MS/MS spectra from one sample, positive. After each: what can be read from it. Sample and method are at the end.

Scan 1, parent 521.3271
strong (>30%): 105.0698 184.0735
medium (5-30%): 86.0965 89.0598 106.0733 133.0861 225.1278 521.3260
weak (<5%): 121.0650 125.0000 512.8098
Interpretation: Fragments with one fitting formula: 133.0861 C6H13O3+, 105.0698 C8H9+, 89.0598 C4H9O2+, 86.0965 C5H12N+. Formula: undetermined. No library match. tR 738 s.

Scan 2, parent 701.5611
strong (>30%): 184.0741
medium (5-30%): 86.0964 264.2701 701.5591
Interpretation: Probably SM 34:2;O2, C39H77N2O6P, as [M+H]+. (p = 0.85). tR 1150 s.
Annotated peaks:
86.0964 C5H12N+
184.0741 C5H15NO4P+
264.2701 C18H34N+
701.5591 precursor

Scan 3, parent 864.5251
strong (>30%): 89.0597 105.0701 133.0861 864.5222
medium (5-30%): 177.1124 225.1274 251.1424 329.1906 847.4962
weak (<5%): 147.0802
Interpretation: Fragments with one fitting formula: 133.0861 C6H13O3+, 105.0701 C8H9+, 89.0597 C4H9O2+. Formula: undetermined. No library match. tR 838 s.

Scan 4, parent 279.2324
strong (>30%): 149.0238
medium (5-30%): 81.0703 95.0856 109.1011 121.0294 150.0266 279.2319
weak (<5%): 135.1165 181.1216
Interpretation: Composition C18H31O2+; not identified further. Some main peaks are unassigned, so the spectrum may be mixed. tR 855 s.

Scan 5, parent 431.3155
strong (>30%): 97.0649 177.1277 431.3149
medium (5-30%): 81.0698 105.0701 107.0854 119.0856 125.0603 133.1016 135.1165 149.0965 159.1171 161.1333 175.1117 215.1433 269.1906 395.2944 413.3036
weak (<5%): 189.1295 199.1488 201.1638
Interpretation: Tentatively CC(CCCC(C)C1CCC2C3C(O)CC4=CC(=O)CCC4(C)C3CCC12C)C(=O)O (C27H42O4, [M+H]+). Class: Steroids and steroid derivatives. (p = 0.56). tR 696 s.
Ranked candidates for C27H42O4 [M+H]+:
CC(CCCC(C)C1CCC2C3C(O)CC4=CC(=O)CCC4(C)C3CCC12C)C(=O)O (56%)
CC12CCC(=O)C=C1CC(CCCCCCC(=O)O)C1C2CCC2(C)C1CCC2(C)O (7%)
something else (37%)
Annotated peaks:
81.0698 C6H9+
97.0649 C6H9O+
105.0701 C8H9+
107.0854 C8H11+
119.0856 C9H11+
125.0603 C7H9O2+
133.1016 C10H13+
135.1165 C10H15+
149.0965 C10H13O+
159.1171 C12H15+
161.1333 C12H17+
175.1117 C12H15O+
177.1277 C12H17O+
199.1488 C15H19+
201.1638 C15H21+
215.1433 C15H19O+
269.1906 C19H25O+
395.2944 C27H39O2+
431.3149 precursor

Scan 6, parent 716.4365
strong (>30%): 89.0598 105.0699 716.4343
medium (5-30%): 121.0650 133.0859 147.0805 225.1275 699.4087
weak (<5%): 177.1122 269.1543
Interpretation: Tentative composition C40H62NO10+. (p = 0.57). tR 747 s.
Annotated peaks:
105.0699 C8H9+
121.0650 C8H9O+
147.0805 C10H11O+
225.1275 C16H17O+
269.1543 C18H21O2+
699.4087 C40H59O10+
716.4343 precursor

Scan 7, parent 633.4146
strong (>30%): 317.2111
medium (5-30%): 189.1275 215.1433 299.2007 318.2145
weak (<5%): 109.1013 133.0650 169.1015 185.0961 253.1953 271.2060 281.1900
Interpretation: Tentative composition C40H57O6+. (p = 0.57). tR 681 s.
Annotated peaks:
189.1275 C13H17O+
215.1433 C15H19O+
281.1900 C20H25O+
299.2007 C20H27O2+
317.2111 C20H29O3+

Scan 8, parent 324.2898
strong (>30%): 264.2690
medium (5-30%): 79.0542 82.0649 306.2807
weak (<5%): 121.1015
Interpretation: Probably Cer 20:1;O2, C20H39NO3, as [M+H-H2O]+. (p = 0.74). tR 763 s.
Annotated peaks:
79.0542 C6H7+
82.0649 C5H8N+
264.2690 C18H34N+
306.2807 C20H36NO+

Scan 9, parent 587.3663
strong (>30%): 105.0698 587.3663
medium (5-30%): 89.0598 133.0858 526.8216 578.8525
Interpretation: Fragments with one fitting formula: 105.0698 C8H9+, 89.0598 C4H9O2+. Ranked ion formulas (unconfirmed): C31H52N2NaO7+ 0.19. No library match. tR 736 s.

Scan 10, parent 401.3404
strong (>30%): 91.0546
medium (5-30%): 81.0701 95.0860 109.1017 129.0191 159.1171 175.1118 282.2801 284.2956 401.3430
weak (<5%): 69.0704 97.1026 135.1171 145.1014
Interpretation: Tentative composition C27H45O2+. (p = 0.56). tR 1042 s.
Ranked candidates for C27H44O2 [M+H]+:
alfacalcidol, C=C1C(=CC=C2CCCC3(C)C2CCC3C(C)CCCC(C)C)CC(O)CC1O (32%)
3beta-hydroxy-5-cholesten-26-al, CC(C=O)CCCC(C)C1CCC2C3CC=C4CC(O)CCC4(C)C3CCC12C (10%)
CC(C)CCCC(C)C1CCC2C3CC=C4CC(O)CCC4(C=O)C3CCC12C (7%)
something else (51%)
Annotated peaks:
81.0701 C6H9+
91.0546 C7H7+
95.0860 C7H11+
109.1017 C8H13+
135.1171 C10H15+
145.1014 C11H13+
159.1171 C12H15+
175.1118 C12H15O+
401.3430 precursor

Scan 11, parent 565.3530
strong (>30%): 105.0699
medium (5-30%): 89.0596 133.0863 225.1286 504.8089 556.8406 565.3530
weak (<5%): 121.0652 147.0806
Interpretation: Ranked ion formulas (unconfirmed): C35H49O6+ 0.83. Under C35H49O6+: peaks explained: 225.1286 C16H17O+, 121.0652 C8H9O+, 105.0699 C8H9+. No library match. tR 736 s.

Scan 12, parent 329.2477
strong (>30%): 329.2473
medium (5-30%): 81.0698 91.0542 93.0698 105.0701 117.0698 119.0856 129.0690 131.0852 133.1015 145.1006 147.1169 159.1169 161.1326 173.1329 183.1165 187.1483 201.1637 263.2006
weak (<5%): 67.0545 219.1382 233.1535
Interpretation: Probably FA 22:5;O, C22H34O3, as [M+H-H2O]+. (p = 0.80). tR 749 s.
Annotated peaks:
67.0545 C5H7+
81.0698 C6H9+
91.0542 C7H7+
93.0698 C7H9+
105.0701 C8H9+
117.0698 C9H9+
119.0856 C9H11+
131.0852 C10H11+
133.1015 C10H13+
145.1006 C11H13+
147.1169 C11H15+
159.1169 C12H15+
161.1326 C12H17+
173.1329 C13H17+
183.1165 C14H15+
187.1483 C14H19+
201.1637 C15H21+
219.1382 C14H19O2+
233.1535 C15H21O2+
263.2006 C17H27O2+
329.2473 precursor

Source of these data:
Sample origin: Mus musculus
MS platform: impact II
Preparation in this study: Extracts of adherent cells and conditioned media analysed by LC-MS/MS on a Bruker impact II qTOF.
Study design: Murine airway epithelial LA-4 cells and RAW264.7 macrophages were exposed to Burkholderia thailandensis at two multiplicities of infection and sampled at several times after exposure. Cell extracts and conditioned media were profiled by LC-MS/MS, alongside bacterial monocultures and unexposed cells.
This injection: material: conditioned medium; strain: RAW264.7; time: 24 h post exposure; treatment: exposed to B. thailandensis; dose: MOI 20
Data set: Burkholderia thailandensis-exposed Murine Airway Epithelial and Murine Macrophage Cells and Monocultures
